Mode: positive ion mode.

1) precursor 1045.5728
	(126.0223 | 100) <C2H8NO3S+>
	(478.2618 | 25)
	(496.2740 | 20) <C26H42NO6S+>
	(335.2371 | 18)
	(353.2478 | 17)
	(208.0641 | 14) <C7H14NO4S+>
	(159.1172 | 14) <C12H15+>
	(460.2536 | 12)
	(371.2578 | 9) <C24H35O3+>
	(512.2706 | 8)
	(161.1327 | 8) <C12H17+>
	(479.2655 | 7)
	(226.9975 | 7)
	(400.0378 | 6)
	(351.2313 | 6)
	(1000.0421 | 6)
	(369.2432 | 6)
	(444.6612 | 6)
ID: Best ion formula, uncertain: C52H89N2O15S2+. This ion alone may not settle the call. Elutes at 192 s.

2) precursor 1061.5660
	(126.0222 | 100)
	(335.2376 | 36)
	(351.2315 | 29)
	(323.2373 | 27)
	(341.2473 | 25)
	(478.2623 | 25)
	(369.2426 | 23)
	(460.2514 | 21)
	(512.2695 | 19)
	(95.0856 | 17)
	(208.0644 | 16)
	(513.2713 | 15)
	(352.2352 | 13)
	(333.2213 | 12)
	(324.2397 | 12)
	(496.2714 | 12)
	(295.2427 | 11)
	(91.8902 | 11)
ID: Fragments with one fitting formula: 95.0856 C7H11+. Elutes at 193 s.

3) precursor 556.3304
	(166.0535 | 100) <C5H12NO3S+>
	(75.0267 | 31) <C3H7S+>
	(56.0500 | 31) <C3H6N+>
	(74.0240 | 29) <C2H4NO2+>
	(126.0224 | 21) <C2H8NO3S+>
	(456.3114 | 12) <C28H42NO4+>
	(95.0856 | 9) <C7H11+>
	(359.3423 | 9)
	(493.0913 | 8)
	(474.3217 | 8) <C28H44NO5+ (CH6O2S lost)>
	(269.9384 | 8)
	(175.1932 | 8)
	(264.3276 | 8)
	(521.3127 | 8)
	(142.0700 | 8)
	(252.7207 | 7)
	(59.0005 | 6)
	(56.9601 | 5)
ID: Best ion formula, uncertain: C29H50NO7S+. Likely class: Steroids and steroid derivatives. Elutes at 209 s.

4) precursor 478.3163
	(126.0223 | 100)
	(307.2419 | 71)
	(335.2372 | 68) <C24H31O+>
	(325.2527 | 58) <C23H33O+>
	(353.2476 | 51) <C24H33O2+>
	(95.0856 | 49) <C7H11+>
	(337.2533 | 46) <C24H33O+>
	(199.1487 | 45) <C15H19+>
	(209.1326 | 43) <C16H17+>
	(159.1168 | 39) <C12H15+>
	(109.1015 | 35) <C8H13+>
	(157.1013 | 35) <C12H13+>
	(151.0753 | 33) <C9H11O2+>
	(81.0701 | 32) <C6H9+>
	(213.1642 | 29) <C16H21+>
	(211.1485 | 28) <C16H19+>
	(319.2422 | 27) <C24H31+>
	(185.1330 | 26) <C14H17+>
ID: Best ion formula, uncertain: C27H44NO6+. Elutes at 231 s.

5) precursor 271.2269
	(69.0703 | 100) <C5H9+>
	(95.0856 | 93) <C7H11+>
	(97.1013 | 91) <C7H13+>
	(81.0701 | 87) <C6H9+>
	(83.0857 | 85) <C6H11+>
	(121.1015 | 78) <C9H13+>
	(135.1172 | 65) <C10H15+>
	(217.1954 | 58) <C16H25+ (3 H2O lost)>
	(109.1014 | 56) <C8H13+>
	(55.0548 | 55) <C4H7+>
	(235.2059 | 52) <C16H27O+ (2 H2O lost)>
	(111.1171 | 44) <C8H15+>
	(133.1017 | 41) <C10H13+>
	(147.1171 | 37) <C11H15+>
	(67.0547 | 34) <C5H7+>
	(119.0858 | 32) <C9H11+>
	(161.1325 | 31)
	(93.0700 | 28) <C7H9+>
ID: Ion formula C16H31O3+; adduct and structure open. Likely class: Fatty Acyls. Elutes at 238 s.

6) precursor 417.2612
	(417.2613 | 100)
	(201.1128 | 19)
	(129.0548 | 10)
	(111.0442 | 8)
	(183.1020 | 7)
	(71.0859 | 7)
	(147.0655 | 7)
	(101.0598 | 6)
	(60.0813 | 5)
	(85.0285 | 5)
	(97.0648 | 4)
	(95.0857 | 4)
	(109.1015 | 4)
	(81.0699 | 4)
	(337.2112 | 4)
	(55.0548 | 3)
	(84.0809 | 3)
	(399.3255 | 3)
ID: Fragments with one fitting formula: 147.0655 C6H11O4+, 129.0548 C6H9O3+, 111.0442 C6H7O2+, 109.1015 C8H13+, 101.0598 C5H9O2+, 97.0648 C6H9O+, 95.0857 C7H11+, 85.0285 C4H5O2+, 84.0809 C5H10N+, 81.0699 C6H9+, 71.0859 C5H11+, 60.0813 C3H10N+, 55.0548 C4H7+. Commonly read as 85.0285 (the acylcarnitine marker), 84.0809 (lysine or pipecolate immonium), though other structures fit. Elutes at 239 s.

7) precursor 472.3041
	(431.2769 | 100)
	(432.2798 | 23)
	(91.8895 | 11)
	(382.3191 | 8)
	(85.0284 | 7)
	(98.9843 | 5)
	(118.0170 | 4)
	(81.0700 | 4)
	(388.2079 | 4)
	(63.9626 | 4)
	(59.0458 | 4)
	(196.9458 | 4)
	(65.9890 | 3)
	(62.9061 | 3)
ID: Fragments with one fitting formula: 85.0284 C4H5O2+. Formula candidates: C21H47NO8P+ 0.24. Elutes at 247 s.

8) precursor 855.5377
	(447.2509 | 100) <C24H40KO5+>
	(448.2552 | 28)
	(91.8894 | 11)
	(566.8401 | 6)
	(190.0880 | 5)
	(569.0663 | 5)
	(388.7971 | 5)
	(820.0236 | 5)
	(374.6996 | 5)
	(394.7471 | 5)
	(317.2886 | 4)
	(272.8333 | 4)
	(118.0136 | 4)
	(463.0911 | 4)
	(513.1611 | 4)
	(279.9292 | 4)
	(100.1304 | 4)
	(176.9586 | 4)
ID: Best ion formula, uncertain: C48H80KO10+. This ion alone may not settle the call. Elutes at 256 s.

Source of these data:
Organism: Mus musculus
MS platform: Q Exactive
Preparation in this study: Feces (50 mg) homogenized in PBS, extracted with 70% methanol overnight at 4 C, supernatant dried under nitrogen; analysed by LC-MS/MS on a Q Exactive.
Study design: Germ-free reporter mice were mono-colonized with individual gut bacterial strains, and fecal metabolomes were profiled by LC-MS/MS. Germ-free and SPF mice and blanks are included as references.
Treatment: mono-colonized with Bacteroides ovatus
Material: feces
Data set: Mono-Colonized GF Reporter Mice
